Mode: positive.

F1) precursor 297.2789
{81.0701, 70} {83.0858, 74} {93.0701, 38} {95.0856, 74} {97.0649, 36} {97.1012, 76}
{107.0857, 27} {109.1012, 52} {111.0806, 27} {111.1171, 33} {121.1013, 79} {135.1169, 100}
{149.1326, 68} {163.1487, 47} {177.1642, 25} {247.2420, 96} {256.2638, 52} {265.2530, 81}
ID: Likely formula C19H36O2 ([M+H]+, ion C19H37O2+). Class: Fatty Acyls. Retention time: 7.5 min.
Peak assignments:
- 265.2530: C18H33O+
- 247.2420: C18H31+
- 163.1487: C12H19+
- 149.1326: C11H17+
- 135.1169: C10H15+
- 121.1013: C9H13+
- 111.1171: C8H15+
- 111.0806: C7H11O+
- 109.1012: C8H13+
- 107.0857: C8H11+
- 97.1012: C7H13+
- 97.0649: C6H9O+
- 95.0856: C7H11+
- 93.0701: C7H9+
- 83.0858: C6H11+
- 81.0701: C6H9+

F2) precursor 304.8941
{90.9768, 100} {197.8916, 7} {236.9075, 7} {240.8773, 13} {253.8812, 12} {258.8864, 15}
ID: Likely inorganic or metal-containing ion. Retention time: 8.4 min.

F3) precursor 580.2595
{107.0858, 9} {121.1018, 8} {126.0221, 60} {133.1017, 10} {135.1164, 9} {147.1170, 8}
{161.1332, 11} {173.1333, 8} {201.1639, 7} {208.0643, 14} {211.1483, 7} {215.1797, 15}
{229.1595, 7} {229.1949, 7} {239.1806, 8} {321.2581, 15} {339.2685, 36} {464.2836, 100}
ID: [M+H]+ of C26H45NO9S2; best candidate, uncertain: taurodeoxycholic acid 3-sulfate, CC(CCC(=O)NCCS(=O)(=O)O)C1CCC2C3CCC4CC(OS(=O)(=O)O)CCC4(C)C3CC(O)C12C. Class: Steroids and steroid derivatives. Retention time: 3.0 min.
Peak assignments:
- 339.2685: C24H35O+
- 321.2581: C24H33+
- 239.1806: C18H23+
- 229.1949: C17H25+
- 229.1595: C16H21O+
- 215.1797: C16H23+
- 211.1483: C16H19+
- 208.0643: C7H14NO4S+
- 201.1639: C15H21+
- 173.1333: C13H17+
- 161.1332: C12H17+
- 147.1170: C11H15+
- 135.1164: C10H15+
- 133.1017: C10H13+
- 126.0221: C2H8NO3S+
- 121.1018: C9H13+
- 107.0858: C8H11+
Chance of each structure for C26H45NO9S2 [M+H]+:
- taurodeoxycholic acid 3-sulfate, CC(CCC(=O)NCCS(=O)(=O)O)C1CCC2C3CCC4CC(OS(=O)(=O)O)CCC4(C)C3CC(O)C12C (0.54)
- Taurochenodeoxycholic acid 7-sulfate, CC(CCC(=O)NCCS(=O)(=O)O)C1CCC2C3C(OS(=O)(=O)O)CC4CC(O)CCC4(C)C3CCC12C (0.04)
- something else (0.42)

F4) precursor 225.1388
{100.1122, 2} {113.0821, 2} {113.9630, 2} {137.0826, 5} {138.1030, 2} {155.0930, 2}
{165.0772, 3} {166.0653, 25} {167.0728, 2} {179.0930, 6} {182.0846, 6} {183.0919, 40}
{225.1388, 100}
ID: Ion formula probably C15H17N2+. The call may need more than this one scan. Retention time: 8.1 min.
Peak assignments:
- 225.1388: C15H17N2+ (precursor)
- 183.0919: C12H11N2+
- 182.0846: C12H10N2+•
- 166.0653: C12H8N+

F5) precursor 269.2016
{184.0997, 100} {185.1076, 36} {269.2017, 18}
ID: Likely 6PPD, CC(C)CC(C)Nc1ccc(Nc2ccccc2)cc1 (C18H24N2, [M+H]+). Class: Organonitrogen compounds. Retention time: 3.7 min.
Peak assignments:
- 269.2017: C18H25N2+ (precursor)
- 185.1076: C12H13N2+
- 184.0997: C12H12N2+•
Chance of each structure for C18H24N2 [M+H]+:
- 6PPD, CC(C)CC(C)Nc1ccc(Nc2ccccc2)cc1 (0.82)
- something else (0.18)

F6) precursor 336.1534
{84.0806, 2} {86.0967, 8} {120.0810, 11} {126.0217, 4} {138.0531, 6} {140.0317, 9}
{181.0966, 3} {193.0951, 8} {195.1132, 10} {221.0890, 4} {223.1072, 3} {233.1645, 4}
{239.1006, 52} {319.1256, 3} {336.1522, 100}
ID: Ion formula probably C14H23N3NaO5+. Retention time: 2.1 min.
Peak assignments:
- 336.1522: C14H23N3NaO5+ (precursor)
- 319.1256: C14H20N2NaO5+
- 239.1006: C9H16N2NaO4+
- 223.1072: C11H15N2O3+
- 195.1132: C10H15N2O2+
- 193.0951: C8H14N2NaO2+
- 181.0966: C9H13N2O2+
- 140.0317: C4H7NNaO3+
- 138.0531: C5H9NNaO2+
- 120.0810: C8H10N+
- 86.0967: C5H12N+
- 84.0806: C5H10N+
Chance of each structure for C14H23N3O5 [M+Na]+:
- Pro-Thr-Pro, CC(O)C(NC(=O)C1CCCN1)C(=O)N1CCCC1C(=O)O (0.15)
- something else (0.85)

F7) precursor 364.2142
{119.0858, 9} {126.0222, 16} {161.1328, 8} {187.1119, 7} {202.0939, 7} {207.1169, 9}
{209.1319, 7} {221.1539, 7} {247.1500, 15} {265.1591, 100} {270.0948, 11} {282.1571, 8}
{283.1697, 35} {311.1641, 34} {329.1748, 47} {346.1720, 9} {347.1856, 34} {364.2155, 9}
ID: Fragments with one fitting formula: 161.1328 C12H17+, 119.0858 C9H11+. Retention time: 2.3 min.

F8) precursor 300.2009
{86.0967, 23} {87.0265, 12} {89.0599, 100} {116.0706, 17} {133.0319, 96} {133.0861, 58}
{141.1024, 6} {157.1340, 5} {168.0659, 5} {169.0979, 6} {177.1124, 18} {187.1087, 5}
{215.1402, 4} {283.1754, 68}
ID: Ion formula probably C12H30NO7+. This scan alone may not settle the call. Retention time: 2.1 min.
Peak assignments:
- 283.1754: C12H27O7+
- 133.0861: C6H13O3+
- 89.0599: C4H9O2+

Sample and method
Organism or sample type: Mus musculus
Mass spectrometer: Q Exactive
Sample metadata: material: feces
Project: IHCair BSH mouse fecal QE
MassIVE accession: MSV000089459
